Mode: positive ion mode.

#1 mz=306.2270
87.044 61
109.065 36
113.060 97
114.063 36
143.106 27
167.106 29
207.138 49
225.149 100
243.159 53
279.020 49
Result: Likely formula C15H28O5 ([M+NH4]+, ion C15H32NO5+). A better scan would help confirm this. Elutes at 1.8 min.
Peaks: 87.044 C4H7O2+; 109.065 C7H9O+; 113.060 C6H9O2+; 143.106 C8H15O2+; 167.106 C10H15O2+; 207.138 C13H19O2+ loss of C2H13NO3; 225.149 C13H21O3+ loss of C2H11NO2; 243.159 C13H23O4+ loss of C2H9NO

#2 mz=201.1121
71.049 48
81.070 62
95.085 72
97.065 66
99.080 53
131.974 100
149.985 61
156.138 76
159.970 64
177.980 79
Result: Best ion formula, uncertain: C10H17O4+. Elutes at 1.8 min.

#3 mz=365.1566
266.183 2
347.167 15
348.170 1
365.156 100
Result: Best ion formula, uncertain: C14H30KO8+. Another ion of the same compound would help confirm this. Elutes at 2.4 min.

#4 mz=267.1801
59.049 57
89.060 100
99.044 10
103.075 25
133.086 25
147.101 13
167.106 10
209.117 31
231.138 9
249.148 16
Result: Best ion formula, uncertain: C12H27O6+. Elutes at 2.6 min.
Peaks: 59.049 C3H7O+; 89.060 C4H9O2+; 99.044 C5H7O2+; 103.075 C5H11O2+; 133.086 C6H13O3+; 147.101 C7H15O3+; 167.106 C10H15O2+

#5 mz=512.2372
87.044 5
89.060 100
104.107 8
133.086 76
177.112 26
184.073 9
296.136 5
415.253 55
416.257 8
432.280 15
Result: Likely O=S(=O)(O)OCCOCCOCCOCCOCCOCCOCCOCCOCCO (C18H38O13S, [M+NH4]+). Class: Organic sulfuric acids and derivatives. Elutes at 2.7 min.
Peaks: 87.044 C4H7O2+; 89.060 C4H9O2+ (*CCOCCO); 133.086 C6H13O3+ (*CCOCCOCCO); 177.112 C8H17O4+ (*CCOCCOCCOCCO); 415.253 C18H39O10+ (*OCCOCCOCCOCCOCCOCCOCCOCCOCCO)
Ranked candidates for C18H38O13S [M+NH4]+: 71% O=S(=O)(O)OCCOCCOCCOCCOCCOCCOCCOCCOCCO; 29% not listed

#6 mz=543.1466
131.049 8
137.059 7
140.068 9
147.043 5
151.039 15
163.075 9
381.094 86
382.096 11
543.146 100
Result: Likely formula C25H28O12 ([M+Na]+, ion C25H28NaO12+). Elutes at 2.7 min.
Peaks: 131.049 C9H7O+; 137.059 C8H9O2+; 147.043 C9H7O2+; 151.039 C8H7O3+; 163.075 C10H11O2+; 381.094 C19H18NaO7+; 543.146 C25H28NaO12+ (precursor)

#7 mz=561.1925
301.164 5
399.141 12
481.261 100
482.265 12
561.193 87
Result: Likely formula C26H34O12 ([M+Na]+, ion C26H34NaO12+). Much of the strong signal is not assigned to this ion. Elutes at 2.8 min.

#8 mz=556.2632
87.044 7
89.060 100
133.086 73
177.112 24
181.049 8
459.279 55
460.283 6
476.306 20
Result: Tentatively O=S(=O)(O)OCCOCCOCCOCCOCCOCCOCCOCCOCCOCCO (C20H42O14S, [M+NH4]+). Class: Organic sulfuric acids and derivatives. Elutes at 2.8 min.
Peaks: 87.044 C4H7O2+; 89.060 C4H9O2+; 133.086 C6H13O3+; 177.112 C8H17O4+; 181.049 C9H9O4+; 459.279 C20H43O11+ loss of H3NO3S
Ranked candidates for C20H42O14S [M+NH4]+: 65% O=S(=O)(O)OCCOCCOCCOCCOCCOCCOCCOCCOCCOCCO; 35% not listed

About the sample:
Source given for the study: built environment
MS platform: Q Exactive
Study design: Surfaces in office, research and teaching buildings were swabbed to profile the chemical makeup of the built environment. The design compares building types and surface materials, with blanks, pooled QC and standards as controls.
Surface location: floor_lab
Extract: 50% ethanol
Material: linoleum surface swab
Setting: research building
Method: C18 positive ESI Q Exactive Plus
Data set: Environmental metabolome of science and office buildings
